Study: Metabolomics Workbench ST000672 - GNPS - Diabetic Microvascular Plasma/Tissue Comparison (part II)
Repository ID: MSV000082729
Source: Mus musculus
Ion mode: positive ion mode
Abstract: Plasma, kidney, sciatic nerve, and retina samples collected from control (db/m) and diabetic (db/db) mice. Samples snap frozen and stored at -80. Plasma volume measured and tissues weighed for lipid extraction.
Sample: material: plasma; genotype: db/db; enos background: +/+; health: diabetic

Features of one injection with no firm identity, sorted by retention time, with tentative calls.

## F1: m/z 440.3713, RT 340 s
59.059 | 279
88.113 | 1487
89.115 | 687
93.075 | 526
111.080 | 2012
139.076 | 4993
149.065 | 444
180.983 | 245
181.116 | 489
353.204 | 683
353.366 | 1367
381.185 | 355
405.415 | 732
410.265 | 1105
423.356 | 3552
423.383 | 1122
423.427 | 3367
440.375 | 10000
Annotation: Tentative composition C26H50NO4+.

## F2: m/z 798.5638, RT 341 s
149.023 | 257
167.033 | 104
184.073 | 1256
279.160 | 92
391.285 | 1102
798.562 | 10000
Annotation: Probably PC 36:4;O, C44H80NO9P, as [M+H]+.
Peak assignments: 149.023 C8H5O3+; 167.033 C8H7O4+; 184.073 C5H15NO4P+; 279.160 C16H23O4+; 391.285 C24H39O4+; 798.562 precursor

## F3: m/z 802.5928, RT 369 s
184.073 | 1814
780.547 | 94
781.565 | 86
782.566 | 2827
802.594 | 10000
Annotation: Tentative composition C44H85NO9P+.

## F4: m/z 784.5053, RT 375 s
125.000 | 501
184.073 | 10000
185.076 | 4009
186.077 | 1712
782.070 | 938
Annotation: A weak lead: PC 34:5;O2, C42H74NO10P, [M+H]+.
Peak assignments: 125.000 C2H6O4P+; 184.073 C5H15NO4P+

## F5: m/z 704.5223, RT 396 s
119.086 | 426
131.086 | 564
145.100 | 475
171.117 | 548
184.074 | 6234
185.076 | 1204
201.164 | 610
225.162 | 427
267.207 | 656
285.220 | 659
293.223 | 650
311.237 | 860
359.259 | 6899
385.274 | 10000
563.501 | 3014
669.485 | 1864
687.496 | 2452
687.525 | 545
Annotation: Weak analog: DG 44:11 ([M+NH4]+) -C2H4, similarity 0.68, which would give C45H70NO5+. Ranked ion formulas (unconfirmed): C38H75NO8P+ (score 0.77, explains 95%). The first would be C38H74NO8P as [M+H]+. Assuming C38H75NO8P+: fragments: 687.496 C38H72O8P+, 669.485 C38H70O7P+, 563.501 C36H67O4+, 359.259 C23H35O3+, 293.223 C15H34O3P+, 285.220 C20H29O+, 267.207 C13H32O3P+, 201.164 C15H21+, 184.074 C5H15NO4P+, 171.117 C13H15+, 145.100 C11H13+, 131.086 C10H11+, 119.086 C9H11+. Precursor loses NH3 to 687.496, H2O + NH3 to 669.485.

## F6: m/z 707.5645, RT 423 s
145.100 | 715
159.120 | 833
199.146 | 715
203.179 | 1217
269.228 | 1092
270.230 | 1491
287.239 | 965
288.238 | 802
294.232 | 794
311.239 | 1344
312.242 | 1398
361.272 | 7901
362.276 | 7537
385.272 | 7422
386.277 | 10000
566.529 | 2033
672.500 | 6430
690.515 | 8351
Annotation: Not annotated.

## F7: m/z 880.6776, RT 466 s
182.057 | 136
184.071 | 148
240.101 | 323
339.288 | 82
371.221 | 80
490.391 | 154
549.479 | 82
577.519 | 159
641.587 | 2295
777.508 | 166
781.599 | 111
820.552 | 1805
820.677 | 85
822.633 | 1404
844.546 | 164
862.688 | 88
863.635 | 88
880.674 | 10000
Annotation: Tentative composition C51H95NO8P+.
Peak assignments: 182.057 C5H13NO4P+; 490.391 C30H52NO4+; 577.519 C37H69O4+; 641.587 C43H77O3+; 822.633 C48H89NO7P+ (loss of C3H6O); 880.674 precursor

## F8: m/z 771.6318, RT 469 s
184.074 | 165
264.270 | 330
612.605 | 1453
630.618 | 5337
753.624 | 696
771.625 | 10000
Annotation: Precursor loses H2O to 753.624, C2H8NO4P to 630.618.
